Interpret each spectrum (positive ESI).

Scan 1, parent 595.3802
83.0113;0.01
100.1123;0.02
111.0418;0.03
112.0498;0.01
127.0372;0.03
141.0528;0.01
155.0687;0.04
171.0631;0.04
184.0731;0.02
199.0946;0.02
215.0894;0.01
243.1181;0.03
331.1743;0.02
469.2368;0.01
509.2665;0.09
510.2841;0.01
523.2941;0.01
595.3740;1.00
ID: By mass alone: 100.1123 C6H14N+. No confident formula. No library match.

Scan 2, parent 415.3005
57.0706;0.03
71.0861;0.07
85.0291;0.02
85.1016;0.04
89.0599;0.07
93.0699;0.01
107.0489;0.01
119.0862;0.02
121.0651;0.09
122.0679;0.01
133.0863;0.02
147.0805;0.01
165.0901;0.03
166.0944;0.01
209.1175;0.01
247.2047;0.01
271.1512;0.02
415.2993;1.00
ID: By mass alone: 133.0863 C6H13O3+, 121.0651 C8H9O+, 119.0862 C9H11+, 89.0599 C4H9O2+, 85.1016 C6H13+, 85.0291 C4H5O2+, 71.0861 C5H11+, 57.0706 C4H9+. No confident formula. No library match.

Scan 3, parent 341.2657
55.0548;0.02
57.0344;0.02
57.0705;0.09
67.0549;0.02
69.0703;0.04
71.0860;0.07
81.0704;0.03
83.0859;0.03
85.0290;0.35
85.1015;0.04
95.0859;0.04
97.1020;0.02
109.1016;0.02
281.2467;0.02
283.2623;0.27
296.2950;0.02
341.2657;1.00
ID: Likely Triethylene Glycol Monododecyl Ether, CCCCCCCCCCCCOCCOCCOCCO or a close isomer (C18H38O4, [M+Na]+). Likely class: Organooxygen compounds. Another ion of the same compound would help confirm this. Estimated probability 0.70.

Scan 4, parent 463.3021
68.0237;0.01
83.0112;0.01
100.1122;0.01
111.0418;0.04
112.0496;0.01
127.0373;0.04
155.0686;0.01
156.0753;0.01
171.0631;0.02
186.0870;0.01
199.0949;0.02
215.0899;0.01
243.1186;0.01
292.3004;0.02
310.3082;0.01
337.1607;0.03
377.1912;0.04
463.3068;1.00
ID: C25H44NaO6+; most likely C25H44O6 as [M+Na]+. No structure assigned. Estimated probability 0.89.
Ranked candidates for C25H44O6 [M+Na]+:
  CCCCCCC(C)(C)c1ccc(OCCOCCOCCOCCOCCO)cc1: 0.23
  CCC(C)(C)CC(C)(C)c1ccc(OCCOCCOCCOCCOCCO)cc1 (in silico): 0.03
  something else: 0.74

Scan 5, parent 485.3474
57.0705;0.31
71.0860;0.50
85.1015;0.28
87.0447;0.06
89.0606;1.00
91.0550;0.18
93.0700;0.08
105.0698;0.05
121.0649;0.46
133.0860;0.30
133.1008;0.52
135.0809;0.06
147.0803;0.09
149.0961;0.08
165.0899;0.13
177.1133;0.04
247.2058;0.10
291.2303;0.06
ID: [M+H]+ of C27H48O7; a weak lead is CCCCCCCCCc1ccc(OCCOCCOCCOCCOCCOCCO)cc1 or something close to it. Likely class: Phenol ethers. Estimated probability 0.52.
Ranked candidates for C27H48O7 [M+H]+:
  CCCCCCCCCc1ccc(OCCOCCOCCOCCOCCOCCO)cc1: 0.32
  CCCCCCC(C)(C)c1ccc(OCCOCCOCCOCCOCCOCCO)cc1: 0.12
  CCC(C)CCC(CC)c1ccc(OCCOCCOCCOCCOCCOCCO)cc1: 0.04
  something else: 0.52

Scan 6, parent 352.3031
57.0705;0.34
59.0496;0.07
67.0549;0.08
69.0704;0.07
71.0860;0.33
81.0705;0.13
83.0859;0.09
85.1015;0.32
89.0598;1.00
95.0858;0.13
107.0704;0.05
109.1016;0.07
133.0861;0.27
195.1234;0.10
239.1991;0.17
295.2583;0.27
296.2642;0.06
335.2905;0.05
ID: By mass alone: 133.0861 C6H13O3+, 95.0858 C7H11+, 89.0598 C4H9O2+, 85.1015 C6H13+, 83.0859 C6H11+, 81.0705 C6H9+, 71.0860 C5H11+, 57.0705 C4H9+. No confident formula. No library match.

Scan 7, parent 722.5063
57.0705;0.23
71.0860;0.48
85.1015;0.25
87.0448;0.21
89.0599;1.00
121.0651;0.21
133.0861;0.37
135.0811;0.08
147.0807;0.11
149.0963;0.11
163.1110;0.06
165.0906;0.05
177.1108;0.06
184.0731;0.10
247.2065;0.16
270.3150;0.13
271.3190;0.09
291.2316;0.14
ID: [M+NH4]+ of C37H68O12; a weak lead is CCCCCCCCCc1ccc(OCCOCCOCCOCCOCCOCCOCCOCCOCCOCCOCCO)cc1 or something close to it. Likely class: Phenol ethers. Estimated probability 0.52.
Ranked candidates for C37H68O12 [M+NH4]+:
  CCCCCCCCCc1ccc(OCCOCCOCCOCCOCCOCCOCCOCCOCCOCCOCCO)cc1: 0.37
  CCCCCCC(C)(C)c1ccc(OCCOCCOCCOCCOCCOCCOCCOCCOCCOCCOCCO)cc1: 0.11
  CCC(C)CCC(CC)c1ccc(OCCOCCOCCOCCOCCOCCOCCOCCOCCOCCOCCO)cc1: 0.06
  something else: 0.46

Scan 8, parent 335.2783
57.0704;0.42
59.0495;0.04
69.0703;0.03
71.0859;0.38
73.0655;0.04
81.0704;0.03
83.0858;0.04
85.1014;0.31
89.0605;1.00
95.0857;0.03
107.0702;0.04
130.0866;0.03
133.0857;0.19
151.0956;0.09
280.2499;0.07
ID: [M+H]+ of C18H38O5; a weak lead is 2-[2-[2-(2-decoxyethoxy)ethoxy]ethoxy]ethanol, CCCCCCCCCCOCCOCCOCCOCCO or something close to it. Likely class: Organooxygen compounds. Estimated probability 0.69.
Ranked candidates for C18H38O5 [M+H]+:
  2-[2-[2-(2-decoxyethoxy)ethoxy]ethoxy]ethanol, CCCCCCCCCCOCCOCCOCCOCCO: 0.69
  something else: 0.31

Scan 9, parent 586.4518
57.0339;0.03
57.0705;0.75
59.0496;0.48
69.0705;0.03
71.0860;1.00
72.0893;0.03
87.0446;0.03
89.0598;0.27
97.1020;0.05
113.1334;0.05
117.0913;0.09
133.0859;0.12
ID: [M+NH4]+ of C29H60O10; a weak lead is CCCCCCCCCCCOCCOCCOCCOCCOCCOCCOCCOCCOCCO or something close to it. Likely class: Organooxygen compounds. Estimated probability 0.51.

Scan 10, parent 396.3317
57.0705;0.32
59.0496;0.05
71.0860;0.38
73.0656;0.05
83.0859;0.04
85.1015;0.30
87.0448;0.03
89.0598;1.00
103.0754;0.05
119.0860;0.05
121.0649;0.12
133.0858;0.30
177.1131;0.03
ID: [M+NH4]+ of C20H42O6; a weak lead is 2-[2-[2-[2-(2-decoxyethoxy)ethoxy]ethoxy]ethoxy]ethanol, CCCCCCCCCCOCCOCCOCCOCCOCCO or something close to it. Likely class: Organooxygen compounds. Estimated probability 0.52.
Ranked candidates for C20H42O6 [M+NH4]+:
  2-[2-[2-[2-(2-decoxyethoxy)ethoxy]ethoxy]ethoxy]ethanol, CCCCCCCCCCOCCOCCOCCOCCOCCO: 0.34
  something else: 0.66

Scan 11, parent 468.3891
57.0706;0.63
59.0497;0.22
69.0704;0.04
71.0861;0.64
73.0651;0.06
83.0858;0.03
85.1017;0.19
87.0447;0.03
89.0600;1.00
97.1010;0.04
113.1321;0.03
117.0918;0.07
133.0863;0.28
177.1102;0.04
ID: [M+NH4]+ of C24H50O7; a weak lead is Hexaethylene glycol monododecyl ether, CCCCCCCCCCCCOCCOCCOCCOCCOCCOCCO or something close to it. Likely class: Organooxygen compounds. Estimated probability 0.55.
Ranked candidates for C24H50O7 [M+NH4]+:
  Hexaethylene glycol monododecyl ether, CCCCCCCCCCCCOCCOCCOCCOCCOCCOCCO: 0.55
  something else: 0.45

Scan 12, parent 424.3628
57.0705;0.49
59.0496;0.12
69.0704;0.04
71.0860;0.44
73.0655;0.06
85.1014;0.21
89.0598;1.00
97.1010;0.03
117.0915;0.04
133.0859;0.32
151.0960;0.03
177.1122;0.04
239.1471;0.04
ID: [M+NH4]+ of C22H46O6; a weak lead is Laureth-5, CCCCCCCCCCCCOCCOCCOCCOCCOCCO or something close to it. Likely class: Organooxygen compounds. Estimated probability 0.69.
Ranked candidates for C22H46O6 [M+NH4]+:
  Laureth-5, CCCCCCCCCCCCOCCOCCOCCOCCOCCO: 0.69
  CCCCCC(C)CCCCCOCCOCCOCCOCCOCCO: 0.07
  CCCCCCCCC(C)CCOCCOCCOCCOCCOCCO: 0.06
  CCCCCCC(C)CCCCOCCOCCOCCOCCOCCO: 0.03
  something else: 0.15

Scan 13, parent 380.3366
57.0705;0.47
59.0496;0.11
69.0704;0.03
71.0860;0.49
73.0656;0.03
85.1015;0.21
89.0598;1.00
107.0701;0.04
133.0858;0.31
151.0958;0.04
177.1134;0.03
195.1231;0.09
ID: Likely 3,6,9,12-Tetraoxatetracosan-1-ol, CCCCCCCCCCCCOCCOCCOCCOCCO or a close isomer (C20H42O5, [M+NH4]+). Likely class: Organooxygen compounds. Estimated probability 0.80.
Ranked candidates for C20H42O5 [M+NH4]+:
  3,6,9,12-Tetraoxatetracosan-1-ol, CCCCCCCCCCCCOCCOCCOCCOCCO: 0.80
  2-[2-[2-[2-(5-methylundecoxy)ethoxy]ethoxy]ethoxy]ethanol, CCCCCCC(C)CCCCOCCOCCOCCOCCO: 0.05
  something else: 0.15

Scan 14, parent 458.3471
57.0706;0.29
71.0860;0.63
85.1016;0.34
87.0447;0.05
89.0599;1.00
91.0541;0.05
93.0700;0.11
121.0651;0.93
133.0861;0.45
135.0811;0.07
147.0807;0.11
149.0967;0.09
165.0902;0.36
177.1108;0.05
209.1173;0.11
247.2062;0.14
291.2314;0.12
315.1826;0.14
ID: [M+NH4]+ of C25H44O6; a weak lead is CCCCCCCCCc1ccc(OCCOCCOCCOCCOCCO)cc1 or something close to it. Likely class: Benzene and substituted derivatives. Estimated probability 0.51.
Ranked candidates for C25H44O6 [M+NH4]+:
  CCCCCCCCCc1ccc(OCCOCCOCCOCCOCCO)cc1: 0.17
  CCCCCCC(C)(C)c1ccc(OCCOCCOCCOCCOCCO)cc1: 0.13
  something else: 0.70

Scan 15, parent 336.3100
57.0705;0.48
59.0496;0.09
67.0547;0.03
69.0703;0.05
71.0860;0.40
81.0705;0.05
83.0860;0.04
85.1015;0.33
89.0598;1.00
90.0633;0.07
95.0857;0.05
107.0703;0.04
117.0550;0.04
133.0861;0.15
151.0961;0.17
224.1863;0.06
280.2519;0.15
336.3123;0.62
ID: Likely Triethylene Glycol Monododecyl Ether, CCCCCCCCCCCCOCCOCCOCCO or a close isomer (C18H38O4, [M+NH4]+). Likely class: Organooxygen compounds. Estimated probability 0.74.
Ranked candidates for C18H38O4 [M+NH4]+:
  Triethylene Glycol Monododecyl Ether, CCCCCCCCCCCCOCCOCCOCCO: 0.74
  something else: 0.26

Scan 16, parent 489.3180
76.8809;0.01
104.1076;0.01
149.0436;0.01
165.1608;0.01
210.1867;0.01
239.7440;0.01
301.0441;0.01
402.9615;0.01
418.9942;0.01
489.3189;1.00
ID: Composition C24H50KO7+; not identified further. Another ion of the same compound would help confirm this.

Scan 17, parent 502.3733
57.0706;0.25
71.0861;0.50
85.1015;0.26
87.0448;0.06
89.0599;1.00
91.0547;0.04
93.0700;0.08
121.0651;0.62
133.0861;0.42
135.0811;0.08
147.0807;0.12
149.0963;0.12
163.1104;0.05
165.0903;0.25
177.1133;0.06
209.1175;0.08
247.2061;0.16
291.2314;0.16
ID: [M+NH4]+ of C27H48O7; a weak lead is CCCCCCCCCc1ccc(OCCOCCOCCOCCOCCOCCO)cc1 or something close to it. Likely class: Benzene and substituted derivatives. Estimated probability 0.51.
Ranked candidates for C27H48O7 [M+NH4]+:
  CCCCCCC(C)(C)c1ccc(OCCOCCOCCOCCOCCOCCO)cc1: 0.21
  CCCCCCCCCc1ccc(OCCOCCOCCOCCOCCOCCO)cc1: 0.14
  something else: 0.65

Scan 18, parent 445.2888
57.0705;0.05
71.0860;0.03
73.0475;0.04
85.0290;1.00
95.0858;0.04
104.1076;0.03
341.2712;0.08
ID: By mass alone: 85.0290 C4H5O2+. Tentative formulas, best first: C22H41N2O7+ 0.12. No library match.

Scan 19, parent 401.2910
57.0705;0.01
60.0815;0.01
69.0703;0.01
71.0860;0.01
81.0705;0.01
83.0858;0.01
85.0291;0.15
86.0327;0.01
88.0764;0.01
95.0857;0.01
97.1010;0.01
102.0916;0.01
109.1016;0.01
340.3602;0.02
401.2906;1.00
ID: By mass alone: 95.0857 C7H11+, 88.0764 C4H10NO+, 85.0291 C4H5O2+, 81.0705 C6H9+, 71.0860 C5H11+, 69.0703 C5H9+, 60.0815 C3H10N+, 57.0705 C4H9+. Tentative formulas, best first: C23H37N4O2+ 0.71. Top candidate: [M+H]+ of C23H36N4O2. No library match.

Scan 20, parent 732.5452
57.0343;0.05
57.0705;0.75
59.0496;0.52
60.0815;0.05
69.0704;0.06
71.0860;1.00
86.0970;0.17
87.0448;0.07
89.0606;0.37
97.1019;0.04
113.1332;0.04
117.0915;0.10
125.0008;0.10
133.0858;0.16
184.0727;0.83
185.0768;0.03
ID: By mass alone: 117.0915 C6H13O2+, 89.0606 C4H9O2+, 87.0448 C4H7O2+, 86.0970 C5H12N+, 71.0860 C5H11+, 69.0704 C5H9+, 59.0496 C3H7O+, 57.0705 C4H9+. No confident formula. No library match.

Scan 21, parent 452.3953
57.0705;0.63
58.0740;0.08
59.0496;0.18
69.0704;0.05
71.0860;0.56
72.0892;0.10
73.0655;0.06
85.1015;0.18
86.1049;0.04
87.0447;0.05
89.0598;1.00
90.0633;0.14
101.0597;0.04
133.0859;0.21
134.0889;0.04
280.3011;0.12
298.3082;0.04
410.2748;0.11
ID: C24H54NO6+; most likely C24H50O6 as [M+NH4]+. No structure assigned. Likely class: Organooxygen compounds. A better scan would help confirm this. Estimated probability 0.89.
Ranked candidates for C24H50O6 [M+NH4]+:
  CCCCCCCCCCCCCCOCCOCCOCCOCCOCCO: 0.44
  something else: 0.56

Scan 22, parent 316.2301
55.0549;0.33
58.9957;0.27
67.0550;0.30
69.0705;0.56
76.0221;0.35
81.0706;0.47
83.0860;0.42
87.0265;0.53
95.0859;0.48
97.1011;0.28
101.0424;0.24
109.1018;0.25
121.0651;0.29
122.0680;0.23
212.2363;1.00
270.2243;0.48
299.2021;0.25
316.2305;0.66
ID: C17H34NO2S+; most likely C17H33NO2S as [M+H]+. No structure assigned. Likely class: Carboxylic acids and derivatives. Estimated probability 0.96.
Ranked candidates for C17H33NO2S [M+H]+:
  2-tridecyl-1,3-thiazolidine-4-carboxylic acid, CCCCCCCCCCCCCC1NC(C(=O)O)CS1: 0.42
  something else: 0.58

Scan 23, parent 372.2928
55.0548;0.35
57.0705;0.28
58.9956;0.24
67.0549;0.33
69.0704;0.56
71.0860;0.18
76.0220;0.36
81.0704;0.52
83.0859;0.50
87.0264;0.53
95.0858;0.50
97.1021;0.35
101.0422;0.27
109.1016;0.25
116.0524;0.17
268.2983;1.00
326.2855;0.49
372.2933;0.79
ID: C21H42NO2S+; most likely C21H41NO2S as [M+H]+. No structure assigned. Likely class: Carboxylic acids and derivatives. Estimated probability 0.92.
Ranked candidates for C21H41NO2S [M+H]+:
  CCCCCCCCCCCCCCCCCC1NC(C(=O)O)CS1 (in silico): 0.20
  something else: 0.80

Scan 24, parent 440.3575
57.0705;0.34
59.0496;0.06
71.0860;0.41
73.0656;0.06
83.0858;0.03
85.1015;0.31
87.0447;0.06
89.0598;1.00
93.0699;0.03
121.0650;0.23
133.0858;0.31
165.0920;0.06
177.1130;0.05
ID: [M+NH4]+ of C22H46O7; a weak lead is CCCCCCCCCCOCCOCCOCCOCCOCCOCCO or something close to it. Likely class: Organooxygen compounds. Estimated probability 0.61.
Ranked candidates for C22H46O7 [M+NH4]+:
  CCCCCCCCCCOCCOCCOCCOCCOCCOCCO: 0.61
  CC(C)CCCCCCCOCCOCCOCCOCCOCCOCCO: 0.06
  something else: 0.33

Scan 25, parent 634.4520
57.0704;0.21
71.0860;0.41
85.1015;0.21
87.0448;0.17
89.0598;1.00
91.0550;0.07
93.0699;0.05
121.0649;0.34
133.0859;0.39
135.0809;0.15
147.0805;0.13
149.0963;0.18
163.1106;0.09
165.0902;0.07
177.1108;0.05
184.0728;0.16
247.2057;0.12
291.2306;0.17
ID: Tentatively Nonoxynol-9, CCCCCCCCCc1ccc(OCCOCCOCCOCCOCCOCCOCCOCCOCCO)cc1 (C33H60O10, [M+NH4]+). Estimated probability 0.52.
Ranked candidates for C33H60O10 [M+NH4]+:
  Nonoxynol-9, CCCCCCCCCc1ccc(OCCOCCOCCOCCOCCOCCOCCOCCOCCO)cc1: 0.52
  CCCCCCC(C)(C)c1ccc(OCCOCCOCCOCCOCCOCCOCCOCCOCCO)cc1: 0.08
  CCC(C)CC(C)(CC)c1ccc(OCCOCCOCCOCCOCCOCCOCCOCCOCCO)cc1: 0.06
  CCC(C)CCC(CC)c1ccc(OCCOCCOCCOCCOCCOCCOCCOCCOCCO)cc1: 0.06
  something else: 0.28

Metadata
Study organism: Rattus norvegicus
Acquired on: Thermo Q Exactive HF-X Orbitrap
Preparation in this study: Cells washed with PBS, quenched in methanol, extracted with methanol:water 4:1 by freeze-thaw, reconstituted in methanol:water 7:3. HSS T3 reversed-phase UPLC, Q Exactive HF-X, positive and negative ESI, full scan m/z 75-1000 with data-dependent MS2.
Method: positive ion mode, reversed phase HSS T3
Sample metadata: material: Rat H9C2 cell line; chromatography: Reversed phase; ACQUITY UPLC HSS T3 (100 x 2.1mm,1.8um)
Dataset: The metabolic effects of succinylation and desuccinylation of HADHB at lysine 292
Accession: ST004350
